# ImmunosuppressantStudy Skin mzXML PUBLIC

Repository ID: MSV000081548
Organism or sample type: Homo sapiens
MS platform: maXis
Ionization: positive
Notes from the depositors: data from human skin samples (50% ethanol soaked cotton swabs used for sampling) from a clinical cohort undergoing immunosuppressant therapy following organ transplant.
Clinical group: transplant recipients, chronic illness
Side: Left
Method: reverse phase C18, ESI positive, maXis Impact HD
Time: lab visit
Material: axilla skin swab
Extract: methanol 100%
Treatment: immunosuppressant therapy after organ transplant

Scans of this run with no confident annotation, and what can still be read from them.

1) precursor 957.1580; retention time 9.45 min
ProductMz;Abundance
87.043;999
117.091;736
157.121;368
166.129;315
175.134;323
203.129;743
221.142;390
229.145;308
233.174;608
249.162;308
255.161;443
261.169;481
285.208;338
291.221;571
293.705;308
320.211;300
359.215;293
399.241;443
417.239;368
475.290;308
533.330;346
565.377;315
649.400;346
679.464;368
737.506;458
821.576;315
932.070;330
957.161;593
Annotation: Best ion formula, uncertain: C42H37O26+.

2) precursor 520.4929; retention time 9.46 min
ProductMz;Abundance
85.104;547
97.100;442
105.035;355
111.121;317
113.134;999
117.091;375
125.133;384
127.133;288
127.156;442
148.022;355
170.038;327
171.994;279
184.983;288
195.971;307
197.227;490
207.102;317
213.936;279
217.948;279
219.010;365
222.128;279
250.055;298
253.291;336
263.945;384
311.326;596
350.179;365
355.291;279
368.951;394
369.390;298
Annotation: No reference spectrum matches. No formula scored well. Fragments with one fitting formula: 125.133 C9H17+, 97.100 C7H13+.

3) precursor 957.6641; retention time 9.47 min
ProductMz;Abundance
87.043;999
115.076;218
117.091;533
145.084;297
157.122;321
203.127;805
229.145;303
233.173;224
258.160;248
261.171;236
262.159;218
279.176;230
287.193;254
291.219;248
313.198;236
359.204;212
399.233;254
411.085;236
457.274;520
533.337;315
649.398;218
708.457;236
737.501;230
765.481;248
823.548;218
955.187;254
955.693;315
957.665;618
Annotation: Best ion formula, uncertain: C56H93O12+.

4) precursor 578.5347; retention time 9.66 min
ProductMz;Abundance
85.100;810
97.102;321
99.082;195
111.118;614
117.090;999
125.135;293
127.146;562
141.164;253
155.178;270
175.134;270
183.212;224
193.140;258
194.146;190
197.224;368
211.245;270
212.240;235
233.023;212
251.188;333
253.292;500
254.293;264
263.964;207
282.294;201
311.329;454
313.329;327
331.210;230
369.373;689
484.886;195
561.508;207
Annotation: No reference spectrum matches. No formula scored well. Losses from the precursor: NH3 to 561.508. Fragments with one fitting formula: 141.164 C10H21+, 97.102 C7H13+.

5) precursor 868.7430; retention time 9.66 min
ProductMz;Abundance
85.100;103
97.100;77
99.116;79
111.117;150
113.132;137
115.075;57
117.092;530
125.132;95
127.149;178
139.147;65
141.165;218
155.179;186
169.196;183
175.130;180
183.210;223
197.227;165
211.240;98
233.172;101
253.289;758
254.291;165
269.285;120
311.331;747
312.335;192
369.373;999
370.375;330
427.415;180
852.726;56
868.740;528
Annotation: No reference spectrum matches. No formula scored well. Fragments with one fitting formula: 169.196 C12H25+, 155.179 C11H23+, 141.165 C10H21+, 125.132 C9H17+, 117.092 C6H13O2+, 113.132 C8H17+, 111.117 C8H15+, 99.116 C7H15+, 85.100 C6H13+.

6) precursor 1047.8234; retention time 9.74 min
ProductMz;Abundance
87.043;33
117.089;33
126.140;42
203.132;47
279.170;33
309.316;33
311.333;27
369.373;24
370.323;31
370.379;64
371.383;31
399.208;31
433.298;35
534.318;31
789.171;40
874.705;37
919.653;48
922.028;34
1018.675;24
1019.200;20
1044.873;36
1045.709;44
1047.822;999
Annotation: Best ion formula, uncertain: C57H116NaO14+. Another ion of the same compound would help confirm this.

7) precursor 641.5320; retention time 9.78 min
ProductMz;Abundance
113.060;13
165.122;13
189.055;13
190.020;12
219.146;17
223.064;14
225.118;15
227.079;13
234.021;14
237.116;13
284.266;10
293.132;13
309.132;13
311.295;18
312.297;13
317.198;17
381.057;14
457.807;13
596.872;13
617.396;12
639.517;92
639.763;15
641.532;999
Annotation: Best ion formula, uncertain: C38H73O7+. This scan alone may not settle the call.

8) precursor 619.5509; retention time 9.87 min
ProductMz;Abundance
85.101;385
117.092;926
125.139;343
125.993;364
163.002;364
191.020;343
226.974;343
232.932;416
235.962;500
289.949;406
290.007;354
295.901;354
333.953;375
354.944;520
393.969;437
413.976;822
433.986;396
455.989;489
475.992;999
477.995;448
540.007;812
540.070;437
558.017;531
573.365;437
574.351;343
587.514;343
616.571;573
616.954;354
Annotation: Best ion formula, uncertain: C36H75O7+. Another ion of the same compound would help confirm this. Much of the strong signal is not assigned to this ion.

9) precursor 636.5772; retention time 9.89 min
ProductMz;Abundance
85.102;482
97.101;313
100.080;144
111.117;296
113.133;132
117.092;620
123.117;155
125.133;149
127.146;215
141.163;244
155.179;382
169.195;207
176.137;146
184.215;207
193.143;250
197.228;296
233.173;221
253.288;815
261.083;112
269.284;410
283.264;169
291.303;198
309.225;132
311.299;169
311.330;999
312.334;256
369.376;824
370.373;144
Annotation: Ion C36H78NO7+, likely [M+NH4]+ of C36H74O7; structure open. Class: Organooxygen compounds. Estimated probability 0.79.
Candidates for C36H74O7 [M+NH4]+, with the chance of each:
  CCCCCCCCCCCCCCCCCCOCC(C)OCC(C)OCC(C)OCC(C)OCC(C)OCC(C)O (in silico) 21%
  not listed 79%
Peak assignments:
  311.330 C21H43O+
  291.303 C21H39+
  283.264 C18H35O2+
  269.284 C18H37O+
  253.288 C18H37+
  193.143 C9H21O4+
  169.195 C12H25+
  155.179 C11H23+
  141.163 C10H21+
  125.133 C9H17+
  123.117 C9H15+
  117.092 C6H13O2+
  113.133 C8H17+
  111.117 C8H15+
  97.101 C7H13+
  85.102 C6H13+
